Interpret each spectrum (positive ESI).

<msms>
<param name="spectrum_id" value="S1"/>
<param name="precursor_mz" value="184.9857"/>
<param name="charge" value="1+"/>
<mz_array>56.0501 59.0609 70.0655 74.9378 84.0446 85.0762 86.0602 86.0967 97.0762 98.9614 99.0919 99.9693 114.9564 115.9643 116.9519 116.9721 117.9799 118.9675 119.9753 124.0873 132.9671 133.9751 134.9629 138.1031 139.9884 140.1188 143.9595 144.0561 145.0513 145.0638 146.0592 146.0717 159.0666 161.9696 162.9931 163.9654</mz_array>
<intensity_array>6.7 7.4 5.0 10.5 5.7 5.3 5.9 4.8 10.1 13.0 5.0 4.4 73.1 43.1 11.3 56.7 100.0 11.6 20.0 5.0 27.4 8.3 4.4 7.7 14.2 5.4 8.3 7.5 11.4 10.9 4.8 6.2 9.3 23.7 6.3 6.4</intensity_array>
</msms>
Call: Reads as inorganic or metal-containing ion. Confidence 0.80. Retention time: 7.7 min.

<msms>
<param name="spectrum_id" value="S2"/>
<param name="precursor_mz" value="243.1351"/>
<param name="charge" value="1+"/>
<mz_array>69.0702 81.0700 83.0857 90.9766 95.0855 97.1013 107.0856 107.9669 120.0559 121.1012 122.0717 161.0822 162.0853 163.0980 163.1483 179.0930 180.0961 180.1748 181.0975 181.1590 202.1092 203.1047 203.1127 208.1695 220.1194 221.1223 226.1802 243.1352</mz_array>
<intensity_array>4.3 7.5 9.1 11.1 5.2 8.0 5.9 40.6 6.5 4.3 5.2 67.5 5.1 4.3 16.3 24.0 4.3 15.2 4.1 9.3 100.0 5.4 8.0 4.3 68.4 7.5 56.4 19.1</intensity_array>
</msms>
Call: Ion formula C12H15N6+; adduct and structure open. Another ion of the same compound would help confirm this. Some main peaks are unassigned, so the spectrum may be mixed. Retention time: 7.7 min.

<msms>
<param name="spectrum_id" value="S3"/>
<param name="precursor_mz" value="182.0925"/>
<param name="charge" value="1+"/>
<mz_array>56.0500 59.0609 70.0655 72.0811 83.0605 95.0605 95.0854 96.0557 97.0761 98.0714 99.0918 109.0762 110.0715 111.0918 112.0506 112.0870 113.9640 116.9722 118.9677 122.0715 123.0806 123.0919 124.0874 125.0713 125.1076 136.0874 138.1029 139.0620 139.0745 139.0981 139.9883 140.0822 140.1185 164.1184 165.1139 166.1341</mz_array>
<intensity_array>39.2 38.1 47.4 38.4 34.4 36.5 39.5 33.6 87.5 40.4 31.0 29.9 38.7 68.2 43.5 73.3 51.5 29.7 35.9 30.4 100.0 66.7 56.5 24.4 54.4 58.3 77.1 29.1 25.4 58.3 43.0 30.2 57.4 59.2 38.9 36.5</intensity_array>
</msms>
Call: Best ion formula, uncertain: C8H12N3O2+. Confidence 0.55. Retention time: 7.7 min.
Annotated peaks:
- m/z 56.0500 C3H6N+ (loss of C5H6N2O2)
- m/z 59.0609 C2H7N2+ (loss of C6H5NO2)
- m/z 70.0655 C4H8N+ (loss of C4H4N2O2)
- m/z 72.0811 C4H10N+ (loss of C4H2N2O2)
- m/z 83.0605 C4H7N2+ (loss of C4H5NO2)
- m/z 95.0605 C5H7N2+ (loss of C3H5NO2)
- m/z 95.0854 C7H11+ (loss of CHN3O2)
- m/z 96.0557 C4H6N3+ (loss of C4H6O2)
- m/z 97.0761 C5H9N2+ (loss of C3H3NO2)
- m/z 98.0714 C4H8N3+ (loss of C4H4O2)
- m/z 99.0918 C5H11N2+ (loss of C3HNO2)
- m/z 109.0762 C6H9N2+ (loss of C2H3NO2)
- m/z 110.0715 C5H8N3+ (loss of C3H4O2)
- m/z 111.0918 C6H11N2+ (loss of C2HNO2)
- m/z 112.0506 C4H6N3O+ (loss of C4H6O)
- m/z 112.0870 C5H10N3+ (loss of C3H2O2)
- m/z 122.0715 C6H8N3+ (loss of C2H4O2)
- m/z 123.0919 C7H11N2+ (loss of CHNO2)
- m/z 124.0874 C6H10N3+ (loss of C2H2O2)
- m/z 125.0713 C6H9N2O+ (loss of C2H3NO)
- m/z 136.0874 C7H10N3+ (loss of CH2O2)
- m/z 138.1029 C7H12N3+ (loss of CO2)
- m/z 139.0745 C6H9N3O+•
- m/z 140.0822 C6H10N3O+ (loss of C2H2O)
Chance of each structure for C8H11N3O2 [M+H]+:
- CC(=O)C(=O)NCCc1cnc[nH]1 (in silico), p=0.14
- other, p=0.86

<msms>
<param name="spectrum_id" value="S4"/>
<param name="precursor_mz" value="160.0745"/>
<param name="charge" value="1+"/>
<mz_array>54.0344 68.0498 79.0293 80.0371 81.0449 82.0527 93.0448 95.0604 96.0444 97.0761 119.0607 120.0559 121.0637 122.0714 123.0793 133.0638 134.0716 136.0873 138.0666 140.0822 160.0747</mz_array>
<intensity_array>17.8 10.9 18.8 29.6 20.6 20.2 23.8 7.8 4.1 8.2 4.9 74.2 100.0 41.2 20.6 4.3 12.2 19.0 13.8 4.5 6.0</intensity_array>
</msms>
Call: Low-mass fragments fit 120.0559 C6H6N3+, 97.0761 C5H9N2+, 93.0448 C5H5N2+, 68.0498 C4H6N+, 54.0344 C3H4N+. Retention time: 7.8 min.

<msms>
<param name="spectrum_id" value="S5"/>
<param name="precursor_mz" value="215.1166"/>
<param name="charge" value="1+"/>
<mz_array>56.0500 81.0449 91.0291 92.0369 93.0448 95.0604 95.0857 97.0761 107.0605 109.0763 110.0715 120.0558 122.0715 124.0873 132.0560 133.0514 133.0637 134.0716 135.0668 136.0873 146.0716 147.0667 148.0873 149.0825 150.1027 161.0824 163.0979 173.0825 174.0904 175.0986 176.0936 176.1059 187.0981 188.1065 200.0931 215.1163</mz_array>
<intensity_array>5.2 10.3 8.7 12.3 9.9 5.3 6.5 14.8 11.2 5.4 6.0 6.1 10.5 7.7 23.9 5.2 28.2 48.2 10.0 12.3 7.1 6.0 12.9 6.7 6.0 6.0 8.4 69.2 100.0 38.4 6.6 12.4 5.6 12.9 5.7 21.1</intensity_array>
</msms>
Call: Mass differences fit HCN to 188.1065. Low-mass fragments fit 173.0825 C9H9N4+, 161.0824 C8H9N4+, 149.0825 C7H9N4+, 148.0873 C8H10N3+, 147.0667 C7H7N4+, 146.0716 C8H8N3+, 109.0763 C6H9N2+, 107.0605 C6H7N2+, 97.0761 C5H9N2+, 95.0857 C7H11+, 95.0604 C5H7N2+, 93.0448 C5H5N2+, 91.0291 C5H3N2+, 81.0449 C4H5N2+, 56.0500 C3H6N+. Retention time: 7.8 min.

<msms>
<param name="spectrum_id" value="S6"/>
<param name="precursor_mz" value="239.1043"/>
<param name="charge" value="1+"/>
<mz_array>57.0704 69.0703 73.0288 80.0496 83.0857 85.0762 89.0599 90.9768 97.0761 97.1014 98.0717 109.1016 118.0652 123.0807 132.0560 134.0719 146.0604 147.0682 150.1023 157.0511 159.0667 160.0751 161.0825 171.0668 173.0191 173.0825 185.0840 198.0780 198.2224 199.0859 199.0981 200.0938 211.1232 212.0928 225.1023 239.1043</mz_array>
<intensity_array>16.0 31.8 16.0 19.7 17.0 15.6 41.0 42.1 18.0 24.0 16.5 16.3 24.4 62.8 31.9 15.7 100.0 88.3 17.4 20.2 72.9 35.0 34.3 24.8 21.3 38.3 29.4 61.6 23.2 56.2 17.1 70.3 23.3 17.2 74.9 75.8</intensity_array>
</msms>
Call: Mass differences fit HCN to 212.0928. Low-mass fragments fit 171.0668 C9H7N4+, 161.0825 C8H9N4+, 159.0667 C8H7N4+, 157.0511 C8H5N4+, 150.1023 C8H12N3+, 132.0560 C7H6N3+, 123.0807 C8H11O+, 118.0652 C8H8N+, 109.1016 C8H13+, 98.0717 C4H8N3+, 97.1014 C7H13+, 97.0761 C5H9N2+, 89.0599 C4H9O2+, 85.0762 C4H9N2+, 83.0857 C6H11+, 80.0496 C5H6N+, 73.0288 C3H5O2+, 69.0703 C5H9+, 57.0704 C4H9+. Often a marker: 89.0599 (polyethylene glycol unit); isomers are possible. Retention time: 7.9 min.

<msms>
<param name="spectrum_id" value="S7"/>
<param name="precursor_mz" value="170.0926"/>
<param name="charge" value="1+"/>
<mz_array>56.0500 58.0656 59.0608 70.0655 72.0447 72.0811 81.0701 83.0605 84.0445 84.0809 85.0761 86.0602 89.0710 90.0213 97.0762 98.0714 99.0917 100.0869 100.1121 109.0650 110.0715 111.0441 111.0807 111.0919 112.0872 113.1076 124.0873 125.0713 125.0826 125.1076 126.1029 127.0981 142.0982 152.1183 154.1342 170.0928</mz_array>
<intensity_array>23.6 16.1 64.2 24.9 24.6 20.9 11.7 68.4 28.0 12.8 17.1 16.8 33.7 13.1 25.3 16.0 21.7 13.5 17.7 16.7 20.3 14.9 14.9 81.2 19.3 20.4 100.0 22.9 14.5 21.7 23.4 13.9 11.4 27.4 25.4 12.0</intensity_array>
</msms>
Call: Ion C7H12N3O2+, likely [M+H]+ of C7H11N3O2; structure open. Confidence 0.80. Retention time: 7.9 min.
Annotated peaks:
- m/z 56.0500 C3H6N+ (loss of C4H6N2O2)
- m/z 58.0656 C3H8N+ (loss of C4H4N2O2)
- m/z 59.0608 C2H7N2+ (loss of C5H5NO2)
- m/z 70.0655 C4H8N+ (loss of C3H4N2O2)
- m/z 72.0447 C3H6NO+ (loss of C4H6N2O)
- m/z 72.0811 C4H10N+ (loss of C3H2N2O2)
- m/z 81.0701 C6H9+ (loss of CH3N3O2)
- m/z 83.0605 C4H7N2+ (loss of C3H5NO2)
- m/z 84.0445 C4H6NO+ (loss of C3H6N2O)
- m/z 84.0809 C5H10N+ (loss of C2H2N2O2)
- m/z 85.0761 C4H9N2+ (loss of C3H3NO2)
- m/z 86.0602 C4H8NO+ (loss of C3H4N2O)
- m/z 89.0710 C3H9N2O+ (loss of C4H3NO)
- m/z 97.0762 C5H9N2+ (loss of C2H3NO2)
- m/z 98.0714 C4H8N3+ (loss of C3H4O2)
- m/z 99.0917 C5H11N2+ (loss of C2HNO2)
- m/z 100.0869 C4H10N3+ (loss of C3H2O2)
- m/z 110.0715 C5H8N3+ (loss of C2H4O2)
- m/z 111.0441 C6H7O2+ (loss of CH5N3)
- m/z 111.0919 C6H11N2+ (loss of CHNO2)
- m/z 112.0872 C5H10N3+ (loss of C2H2O2)
- m/z 124.0873 C6H10N3+ (loss of CH2O2)
- m/z 125.0713 C6H9N2O+ (loss of CH3NO)
- m/z 126.1029 C6H12N3+ (loss of CO2)
- m/z 142.0982 C6H12N3O+ (loss of CO)
- m/z 170.0928 C7H12N3O2+ precursor
Chance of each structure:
- 1-Methyl-L-histidine, Cn1cnc(CC(N)C(=O)O)c1 as [M+H]+, p=0.06
- 3-methylhistidine, C[n+]1c[nH]cc1CC(N)C(=O)O as [M+H]+, p=0.06
- 2-(1H-imidazol-5-ylmethylamino)propanoic acid, CC(NCc1cnc[nH]1)C(=O)O as [M+H]+, p=0.04
- other, p=0.84

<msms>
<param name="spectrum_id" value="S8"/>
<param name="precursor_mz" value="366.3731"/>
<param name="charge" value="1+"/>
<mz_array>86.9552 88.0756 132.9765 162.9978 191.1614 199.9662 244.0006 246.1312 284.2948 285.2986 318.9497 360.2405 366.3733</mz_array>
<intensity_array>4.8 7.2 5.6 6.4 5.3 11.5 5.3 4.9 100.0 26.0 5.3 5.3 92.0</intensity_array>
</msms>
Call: Ion C24H48NO+, likely [M+H]+ of C24H47NO; structure open. This scan alone may not settle the call. Confidence 0.90. Retention time: 7.9 min.
Annotated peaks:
- m/z 88.0756 C4H10NO+
- m/z 284.2948 C18H38NO+ (loss of C6H10)
- m/z 366.3733 C24H48NO+ precursor
Chance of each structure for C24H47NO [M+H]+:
- N-cyclohexyloctadecanamide, CCCCCCCCCCCCCCCCCC(=O)NC1CCCCC1, p=0.33
- other, p=0.67

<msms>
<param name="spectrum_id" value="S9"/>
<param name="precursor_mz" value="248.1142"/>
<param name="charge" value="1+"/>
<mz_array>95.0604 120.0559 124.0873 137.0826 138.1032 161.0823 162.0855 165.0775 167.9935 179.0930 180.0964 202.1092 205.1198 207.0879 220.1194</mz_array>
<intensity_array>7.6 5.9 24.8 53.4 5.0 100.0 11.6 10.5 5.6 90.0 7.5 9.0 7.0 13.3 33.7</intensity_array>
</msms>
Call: Best ion formula, uncertain: C11H14N5O2+. Confidence 0.61. Retention time: 7.9 min.
Annotated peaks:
- m/z 95.0604 C5H7N2+ (loss of C6H7N3O2)
- m/z 120.0559 C6H6N3+ (loss of C5H8N2O2)
- m/z 124.0873 C6H10N3+ (loss of C5H4N2O2)
- m/z 137.0826 C6H9N4+ (loss of C5H5NO2)
- m/z 138.1032 C7H12N3+ (loss of C4H2N2O2)
- m/z 161.0823 C8H9N4+ (loss of C3H5NO2)
- m/z 165.0775 C7H9N4O+ (loss of C4H5NO)
- m/z 179.0930 C8H11N4O+ (loss of C3H3NO)
- m/z 202.1092 C10H12N5+ (loss of CH2O2)
- m/z 207.0879 C9H11N4O2+ (loss of C2H3N)
- m/z 220.1194 C10H14N5O+ (loss of CO)

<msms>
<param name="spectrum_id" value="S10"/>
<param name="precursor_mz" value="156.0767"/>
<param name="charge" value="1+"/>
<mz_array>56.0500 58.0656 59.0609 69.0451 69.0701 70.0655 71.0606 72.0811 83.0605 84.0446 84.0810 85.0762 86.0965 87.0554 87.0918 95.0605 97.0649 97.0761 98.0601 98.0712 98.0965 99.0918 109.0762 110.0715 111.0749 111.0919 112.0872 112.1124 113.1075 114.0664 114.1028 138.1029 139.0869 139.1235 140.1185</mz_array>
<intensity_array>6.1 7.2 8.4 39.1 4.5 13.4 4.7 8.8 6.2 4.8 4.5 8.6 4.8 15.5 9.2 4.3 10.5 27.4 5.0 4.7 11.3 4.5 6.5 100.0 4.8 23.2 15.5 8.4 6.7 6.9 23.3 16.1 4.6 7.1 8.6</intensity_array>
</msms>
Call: [M+H]+ of C6H9N3O2; best candidate, uncertain: histidine, NC(Cc1c[nH]cn1)C(=O)O. Confidence 0.63. Retention time: 8.0 min.
Annotated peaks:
- m/z 56.0500 C3H6N+ (loss of C3H4N2O2)
- m/z 58.0656 C3H8N+ (loss of C3H2N2O2)
- m/z 59.0609 C2H7N2+ (loss of C4H3NO2)
- m/z 69.0451 C3H5N2+ (loss of C3H5NO2)
- m/z 69.0701 C5H9+ (loss of CHN3O2)
- m/z 70.0655 C4H8N+ (loss of C2H2N2O2)
- m/z 71.0606 C3H7N2+ (loss of C3H3NO2)
- m/z 72.0811 C4H10N+ (loss of C2N2O2)
- m/z 83.0605 C4H7N2+ (loss of C2H3NO2)
- m/z 84.0446 C4H6NO+ (loss of C2H4N2O)
- m/z 84.0810 C5H10N+ (loss of CN2O2)
- m/z 85.0762 C4H9N2+ (loss of C2HNO2)
- m/z 87.0554 C3H7N2O+ (loss of C3H3NO)
- m/z 95.0605 C5H7N2+ (loss of CH3NO2)
- m/z 97.0761 C5H9N2+ (loss of CHNO2)
- m/z 98.0601 C5H8NO+ (loss of CH2N2O)
- m/z 110.0715 C5H8N3+ (loss of CH2O2)
- m/z 112.0872 C5H10N3+ (loss of CO2)
- m/z 114.0664 C4H8N3O+ (loss of C2H2O)
Chance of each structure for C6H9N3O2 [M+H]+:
- histidine, NC(Cc1c[nH]cn1)C(=O)O, p=0.63
- other, p=0.37

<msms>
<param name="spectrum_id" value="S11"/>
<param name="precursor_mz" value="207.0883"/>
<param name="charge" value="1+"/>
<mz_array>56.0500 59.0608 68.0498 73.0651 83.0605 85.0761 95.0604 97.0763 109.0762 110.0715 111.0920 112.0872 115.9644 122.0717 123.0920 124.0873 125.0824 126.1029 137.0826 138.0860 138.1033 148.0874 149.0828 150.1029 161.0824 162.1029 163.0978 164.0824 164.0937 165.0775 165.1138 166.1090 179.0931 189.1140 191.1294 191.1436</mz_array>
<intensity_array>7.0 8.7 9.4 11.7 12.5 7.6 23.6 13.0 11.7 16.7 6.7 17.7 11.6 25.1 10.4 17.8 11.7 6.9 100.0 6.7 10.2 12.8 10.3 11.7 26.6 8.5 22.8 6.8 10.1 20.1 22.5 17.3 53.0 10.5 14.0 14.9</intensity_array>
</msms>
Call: Best ion formula, uncertain: C9H11N4O2+. This scan alone may not settle the call. Confidence 0.51. Retention time: 8.0 min.
Annotated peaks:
- m/z 56.0500 C3H6N+ (loss of C6H5N3O2)
- m/z 59.0608 C2H7N2+ (loss of C7H4N2O2)
- m/z 68.0498 C4H6N+ (loss of C5H5N3O2)
- m/z 83.0605 C4H7N2+ (loss of C5H4N2O2)
- m/z 95.0604 C5H7N2+ (loss of C4H4N2O2)
- m/z 97.0763 C5H9N2+ (loss of C4H2N2O2)
- m/z 109.0762 C6H9N2+ (loss of C3H2N2O2)
- m/z 110.0715 C5H8N3+ (loss of C4H3NO2)
- m/z 111.0920 C6H11N2+ (loss of C3N2O2)
- m/z 122.0717 C6H8N3+ (loss of C3H3NO2)
- m/z 123.0920 C7H11N2+ (loss of C2N2O2)
- m/z 124.0873 C6H10N3+ (loss of C3HNO2)
- m/z 125.0824 C5H9N4+ (loss of C4H2O2)
- m/z 137.0826 C6H9N4+ (loss of C3H2O2)
- m/z 148.0874 C8H10N3+ (loss of CHNO2)
- m/z 149.0828 C7H9N4+ (loss of C2H2O2)
- m/z 161.0824 C8H9N4+ (loss of CH2O2)
- m/z 163.0978 C8H11N4+ (loss of CO2)
- m/z 164.0824 C8H10N3O+ (loss of HNCO)
- m/z 165.0775 C7H9N4O+ (loss of C2H2O)
- m/z 179.0931 C8H11N4O+ (loss of CO)

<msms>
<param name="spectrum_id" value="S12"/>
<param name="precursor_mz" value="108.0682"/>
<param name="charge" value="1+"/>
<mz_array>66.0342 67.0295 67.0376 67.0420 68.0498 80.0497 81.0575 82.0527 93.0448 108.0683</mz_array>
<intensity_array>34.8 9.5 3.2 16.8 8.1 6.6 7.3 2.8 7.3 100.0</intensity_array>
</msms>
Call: Mass differences fit HCN to 81.0575. Low-mass fragments fit 93.0448 C5H5N2+, 80.0497 C5H6N+, 68.0498 C4H6N+, 67.0295 C3H3N2+, 66.0342 C4H4N+. Retention time: 8.0 min.

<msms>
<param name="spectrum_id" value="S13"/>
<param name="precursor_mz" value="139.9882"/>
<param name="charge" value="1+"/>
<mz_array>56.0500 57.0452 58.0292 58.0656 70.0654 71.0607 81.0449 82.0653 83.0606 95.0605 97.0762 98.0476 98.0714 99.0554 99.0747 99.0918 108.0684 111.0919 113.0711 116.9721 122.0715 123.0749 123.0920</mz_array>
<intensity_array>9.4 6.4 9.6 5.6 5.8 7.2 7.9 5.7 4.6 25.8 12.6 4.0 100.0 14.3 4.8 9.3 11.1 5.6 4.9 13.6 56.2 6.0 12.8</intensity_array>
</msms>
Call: Unknown. Retention time: 8.0 min.

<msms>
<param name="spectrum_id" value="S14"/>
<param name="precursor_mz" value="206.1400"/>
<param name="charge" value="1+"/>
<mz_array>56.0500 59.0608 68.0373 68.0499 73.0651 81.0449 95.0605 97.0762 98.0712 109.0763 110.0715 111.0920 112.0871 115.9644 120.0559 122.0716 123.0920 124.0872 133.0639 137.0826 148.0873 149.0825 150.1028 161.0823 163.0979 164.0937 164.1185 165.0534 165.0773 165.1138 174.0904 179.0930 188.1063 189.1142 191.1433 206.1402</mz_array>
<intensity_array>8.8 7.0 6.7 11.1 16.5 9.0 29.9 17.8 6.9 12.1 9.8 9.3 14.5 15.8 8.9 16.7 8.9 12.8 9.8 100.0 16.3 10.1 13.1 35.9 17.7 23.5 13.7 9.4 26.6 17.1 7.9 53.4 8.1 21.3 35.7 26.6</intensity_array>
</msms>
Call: Best ion formula, uncertain: C10H16N5+. Confidence 0.68. Retention time: 8.0 min.
Annotated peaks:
- m/z 56.0500 C3H6N+ (loss of C7H10N4)
- m/z 59.0608 C2H7N2+ (loss of C8H9N3)
- m/z 68.0499 C4H6N+ (loss of C6H10N4)
- m/z 81.0449 C4H5N2+ (loss of C6H11N3)
- m/z 95.0605 C5H7N2+ (loss of C5H9N3)
- m/z 97.0762 C5H9N2+ (loss of C5H7N3)
- m/z 98.0712 C4H8N3+ (loss of C6H8N2)
- m/z 109.0763 C6H9N2+ (loss of C4H7N3)
- m/z 110.0715 C5H8N3+ (loss of C5H8N2)
- m/z 111.0920 C6H11N2+ (loss of C4H5N3)
- m/z 112.0871 C5H10N3+ (loss of C5H6N2)
- m/z 120.0559 C6H6N3+ (loss of C4H10N2)
- m/z 122.0716 C6H8N3+ (loss of C4H8N2)
- m/z 123.0920 C7H11N2+ (loss of C3H5N3)
- m/z 124.0872 C6H10N3+ (loss of C4H6N2)
- m/z 137.0826 C6H9N4+ (loss of C4H7N)
- m/z 148.0873 C8H10N3+ (loss of C2H6N2)
- m/z 149.0825 C7H9N4+ (loss of C3H7N)
- m/z 150.1028 C8H12N3+ (loss of C2H4N2)
- m/z 161.0823 C8H9N4+ (loss of C2H7N)
- m/z 163.0979 C8H11N4+ (loss of C2H5N)
- m/z 164.0937 C7H10N5+ (loss of C3H6)
- m/z 164.1185 C9H14N3+ (loss of CH2N2)
- m/z 165.1138 C8H13N4+ (loss of C2H3N)
- m/z 189.1142 C10H13N4+ (loss of NH3)
- m/z 206.1402 C10H16N5+ precursor

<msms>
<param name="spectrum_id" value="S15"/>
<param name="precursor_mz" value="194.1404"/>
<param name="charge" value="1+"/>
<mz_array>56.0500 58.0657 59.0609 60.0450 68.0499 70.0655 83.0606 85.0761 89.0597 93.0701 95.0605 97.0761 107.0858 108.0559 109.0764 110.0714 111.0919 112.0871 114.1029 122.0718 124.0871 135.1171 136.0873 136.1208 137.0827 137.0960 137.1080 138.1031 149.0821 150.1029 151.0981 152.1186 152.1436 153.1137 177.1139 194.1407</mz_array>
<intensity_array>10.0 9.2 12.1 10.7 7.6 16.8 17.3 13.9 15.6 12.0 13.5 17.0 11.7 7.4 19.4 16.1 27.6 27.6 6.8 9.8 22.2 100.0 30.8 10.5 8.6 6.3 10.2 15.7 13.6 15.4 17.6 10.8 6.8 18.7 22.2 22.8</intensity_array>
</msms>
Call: Ion formula C9H16N5+; adduct and structure open. Another ion of the same compound would help confirm this. Confidence 0.96. Retention time: 8.0 min.
Annotated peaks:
- m/z 56.0500 C3H6N+ (loss of C6H10N4)
- m/z 58.0657 C3H8N+ (loss of C6H8N4)
- m/z 59.0609 C2H7N2+ (loss of C7H9N3)
- m/z 68.0499 C4H6N+ (loss of C5H10N4)
- m/z 70.0655 C4H8N+ (loss of C5H8N4)
- m/z 83.0606 C4H7N2+ (loss of C5H9N3)
- m/z 85.0761 C4H9N2+ (loss of C5H7N3)
- m/z 95.0605 C5H7N2+ (loss of C4H9N3)
- m/z 97.0761 C5H9N2+ (loss of C4H7N3)
- m/z 108.0559 C5H6N3+ (loss of C4H10N2)
- m/z 109.0764 C6H9N2+ (loss of C3H7N3)
- m/z 110.0714 C5H8N3+ (loss of C4H8N2)
- m/z 111.0919 C6H11N2+ (loss of C3H5N3)
- m/z 112.0871 C5H10N3+ (loss of C4H6N2)
- m/z 114.1029 C5H12N3+ (loss of C4H4N2)
- m/z 122.0718 C6H8N3+ (loss of C3H8N2)
- m/z 124.0871 C6H10N3+ (loss of C3H6N2)
- m/z 136.0873 C7H10N3+ (loss of C2H6N2)
- m/z 137.0827 C6H9N4+ (loss of C3H7N)
- m/z 137.1080 C8H13N2+ (loss of CH3N3)
- m/z 138.1031 C7H12N3+ (loss of C2H4N2)
- m/z 149.0821 C7H9N4+ (loss of C2H7N)
- m/z 150.1029 C8H12N3+ (loss of CH4N2)
- m/z 151.0981 C7H11N4+ (loss of C2H5N)
- m/z 152.1186 C8H14N3+ (loss of CH2N2)
- m/z 153.1137 C7H13N4+ (loss of C2H3N)
- m/z 194.1407 C9H16N5+ precursor

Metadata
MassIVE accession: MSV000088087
